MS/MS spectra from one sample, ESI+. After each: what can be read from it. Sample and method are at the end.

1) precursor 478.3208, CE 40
Large (>20%): 434.259 [C30H32N3+ (C3H8 lost)], 478.323 [precursor]
Medium (5-20%): 86.097 [C5H12N+], 342.210 [C24H26N2+•]
Small (<5%): 57.071 [C4H9+], 62.983, 71.074, 95.086, 98.984, 125.000, 163.016, 184.074, 216.049, 285.138 [C20H17N2+], 300.161, 300.962, 324.199, 329.202 [C23H25N2+], 341.207, 390.197, 405.221, 406.232, 410.195, 419.250 [C30H31N2+ (C3H9N lost)], 420.255, 435.262, 448.273, 449.282
-> [M+H]+ of C33H39N3; best candidate, uncertain: CCN=C1C=CC(=C(c2ccc(N(CC)CC)cc2)c2ccc(N(CC)CC)cc2)c2ccccc21. Retention 7.9 min.
Structure candidates for C33H39N3 [M+H]+, most likely first: CCN=C1C=CC(=C(c2ccc(N(CC)CC)cc2)c2ccc(N(CC)CC)cc2)c2ccccc21, p=0.67 | not listed, p=0.33

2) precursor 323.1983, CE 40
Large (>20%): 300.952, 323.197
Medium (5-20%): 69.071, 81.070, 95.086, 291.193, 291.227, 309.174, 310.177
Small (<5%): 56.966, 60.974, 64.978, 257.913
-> Fragments with one fitting formula: 95.086 C7H11+, 81.070 C6H9+, 69.071 C5H9+. No formula scored well. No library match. The spectrum may be mixed. Retention 8.1 min.

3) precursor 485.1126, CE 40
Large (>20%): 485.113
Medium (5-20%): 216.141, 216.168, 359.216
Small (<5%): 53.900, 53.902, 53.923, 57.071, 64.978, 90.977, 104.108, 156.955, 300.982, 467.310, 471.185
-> Fragments with one fitting formula: 104.108 C5H14NO+, 57.071 C4H9+. No formula scored well. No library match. The spectrum may be mixed. Retention 7.3 min.

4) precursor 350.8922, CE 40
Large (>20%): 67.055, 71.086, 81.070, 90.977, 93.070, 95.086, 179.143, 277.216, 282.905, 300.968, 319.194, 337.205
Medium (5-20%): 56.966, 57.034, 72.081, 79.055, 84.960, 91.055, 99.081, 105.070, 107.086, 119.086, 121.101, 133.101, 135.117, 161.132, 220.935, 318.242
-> Fragments with one fitting formula: 135.117 C10H15+, 121.101 C9H13+, 119.086 C9H11+, 107.086 C8H11+, 105.070 C8H9+, 99.081 C6H11O+, 95.086 C7H11+, 93.070 C7H9+, 91.055 C7H7+, 81.070 C6H9+, 79.055 C6H7+, 72.081 C4H10N+, 71.086 C5H11+, 67.055 C5H7+, 57.034 C3H5O+. No formula scored well. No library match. The spectrum may be mixed. Retention 7.4 min.

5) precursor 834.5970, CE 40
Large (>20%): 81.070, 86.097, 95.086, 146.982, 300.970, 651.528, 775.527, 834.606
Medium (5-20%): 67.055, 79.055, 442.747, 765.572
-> Precursor loses C3H9N to 775.527. Fragments with one fitting formula: 95.086 C7H11+, 86.097 C5H12N+, 81.070 C6H9+, 79.055 C6H7+, 67.055 C5H7+. No formula scored well. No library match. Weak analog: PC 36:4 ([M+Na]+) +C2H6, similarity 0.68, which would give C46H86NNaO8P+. Retention 7.9 min.

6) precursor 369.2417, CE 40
Large (>20%): 301.141, 369.243 [precursor]
Medium (5-20%): 81.071 [C6H9+], 95.086 [C7H11+], 105.070 [C8H9+], 107.086 [C8H11+], 109.102 [C8H13+], 119.086 [C9H11+], 121.101 [C9H13+], 131.086 [C10H11+], 133.101 [C10H13+], 145.101 [C11H13+], 147.117 [C11H15+], 159.116, 173.133 [C13H17+], 175.148 [C13H19+], 214.093, 214.120, 291.208, 309.222 [C22H29O+ (C2H4O2 lost)], 337.217 [C23H29O2+ (CH4O lost)]
Small (<5%): 69.070 [C5H9+], 79.055 [C6H7+], 93.070 [C7H9+], 135.116, 211.148, 277.214, 300.950
-> Best ion formula, uncertain: C24H33O3+. The spectrum may be mixed. Retention 7.5 min.

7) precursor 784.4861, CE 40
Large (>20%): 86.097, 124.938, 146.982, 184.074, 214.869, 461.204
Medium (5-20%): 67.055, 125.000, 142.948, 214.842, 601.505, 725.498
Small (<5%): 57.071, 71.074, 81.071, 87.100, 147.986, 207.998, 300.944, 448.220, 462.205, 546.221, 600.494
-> Fragments with one fitting formula: 86.097 C5H12N+, 67.055 C5H7+. No formula scored well. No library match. Retention 7.4 min.

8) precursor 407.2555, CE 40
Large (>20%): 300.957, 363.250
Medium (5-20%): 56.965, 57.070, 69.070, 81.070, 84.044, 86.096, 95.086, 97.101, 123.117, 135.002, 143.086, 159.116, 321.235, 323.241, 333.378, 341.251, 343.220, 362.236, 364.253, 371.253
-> Fragments with one fitting formula: 143.086 C11H11+, 123.117 C9H15+, 95.086 C7H11+, 86.096 C5H12N+, 81.070 C6H9+, 69.070 C5H9+, 57.070 C4H9+. No formula scored well. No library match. The spectrum may be mixed. Retention 8.3 min.

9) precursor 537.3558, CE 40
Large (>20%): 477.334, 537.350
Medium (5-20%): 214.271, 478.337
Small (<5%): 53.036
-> Formula candidates: C27H54O8P+ (score 0.40, explains 43%). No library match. Retention 8.2 min.

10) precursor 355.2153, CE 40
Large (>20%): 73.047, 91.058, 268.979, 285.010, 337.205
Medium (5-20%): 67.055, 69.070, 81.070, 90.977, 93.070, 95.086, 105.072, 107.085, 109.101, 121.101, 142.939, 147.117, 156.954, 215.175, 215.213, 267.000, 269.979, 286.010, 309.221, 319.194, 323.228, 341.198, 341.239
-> Fragments with one fitting formula: 147.117 C11H15+, 121.101 C9H13+, 109.101 C8H13+, 107.085 C8H11+, 95.086 C7H11+, 93.070 C7H9+, 81.070 C6H9+, 69.070 C5H9+, 67.055 C5H7+. No formula scored well. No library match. The spectrum may be mixed. Retention 8.3 min.

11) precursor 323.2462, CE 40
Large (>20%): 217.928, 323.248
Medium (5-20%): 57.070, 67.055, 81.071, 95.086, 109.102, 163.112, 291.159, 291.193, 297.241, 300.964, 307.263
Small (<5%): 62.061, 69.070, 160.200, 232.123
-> Fragments with one fitting formula: 109.102 C8H13+, 95.086 C7H11+, 81.071 C6H9+, 69.070 C5H9+, 67.055 C5H7+, 62.061 C2H8NO+, 57.070 C4H9+. No formula scored well. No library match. The spectrum may be mixed. Retention 8.4 min.

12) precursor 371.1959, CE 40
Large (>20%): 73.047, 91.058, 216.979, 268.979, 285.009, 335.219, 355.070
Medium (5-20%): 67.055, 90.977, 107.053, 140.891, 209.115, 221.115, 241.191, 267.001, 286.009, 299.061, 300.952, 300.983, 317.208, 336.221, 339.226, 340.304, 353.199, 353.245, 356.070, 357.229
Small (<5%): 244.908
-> Reads as siloxane background ion. The spectrum may be mixed. Retention 7.3 min.

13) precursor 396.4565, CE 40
Large (>20%): 396.456 [precursor]
Medium (5-20%): 284.331
Small (<5%): 57.071 [C4H9+], 58.066 [C3H8N+], 64.978, 69.071 [C5H9+], 71.086 [C5H11+], 81.070, 95.086, 119.085, 133.102, 135.116, 144.175 [C9H22N+], 147.117, 156.174 [C10H22N+], 159.117, 172.206 [C11H26N+], 184.206 [C12H26N+], 215.962, 215.989, 254.284, 256.300 [C17H38N+], 282.315, 285.334, 300.955
-> C27H58N+; most likely C27H58N as [M]+. No structure assigned. Class: Organonitrogen compounds. The spectrum may be mixed. Retention 8.1 min.
Structure candidates for C27H58N [M]+, most likely first: decyl-methyl-dioctylazanium, CCCCCCCCCC[N+](C)(CCCCCCCC)CCCCCCCC, p=0.44 | not listed, p=0.56

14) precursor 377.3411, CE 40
Large (>20%): 57.071 [C4H9+], 377.341 [precursor]
Medium (5-20%): 71.086 [C5H11+], 85.102 [C6H13+], 111.044 [C6H7O2+]
Small (<5%): 53.003
-> Tentatively 5-Nonadecylresorcinol, CCCCCCCCCCCCCCCCCCCc1cc(O)cc(O)c1 or a related isomer (C25H44O2, [M+H]+). Class: Phenols. Retention 8.2 min.
Structure candidates for C25H44O2 [M+H]+, most likely first: 5-Nonadecylresorcinol, CCCCCCCCCCCCCCCCCCCc1cc(O)cc(O)c1, p=0.60 | not listed, p=0.40

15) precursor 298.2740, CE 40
Large (>20%): 282.279, 298.275 [precursor]
Medium (5-20%): 55.055 [C4H7+], 57.071 [C4H9+], 67.055 [C5H7+], 69.071 [C5H9+], 71.086 [C5H11+], 81.070 [C6H9+], 83.086 [C6H11+], 95.086 [C7H11+], 97.102 [C7H13+], 107.086 [C8H11+], 109.102 [C8H13+], 111.117 [C8H15+], 123.117 [C9H15+], 245.227 [C18H29+ (2 H2O + NH3 lost)], 263.237 [C18H31O+ (H2O + NH3 lost)], 268.000, 280.264 [C18H34NO+ (H2O lost)], 284.031
Small (<5%): 73.047, 85.102 [C6H13+], 93.070, 121.101, 133.101 [C10H13+], 141.127, 281.246, 285.029
-> The ion is C18H36NO2+. Retention 7.9 min.

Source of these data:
Source: Triticum aestivum
Acquired on: Thermo Q Exactive HF-X Orbitrap
Extract: 80% methanol
Strain: Zhoumai 22
Material: grain
Method: positive polarity, C18
This injection: sample source: wheat grains; chromatography: Reversed phase; Thermo Hypersil GOLD C18 (100 x 2.1mm, 1.9um)
Data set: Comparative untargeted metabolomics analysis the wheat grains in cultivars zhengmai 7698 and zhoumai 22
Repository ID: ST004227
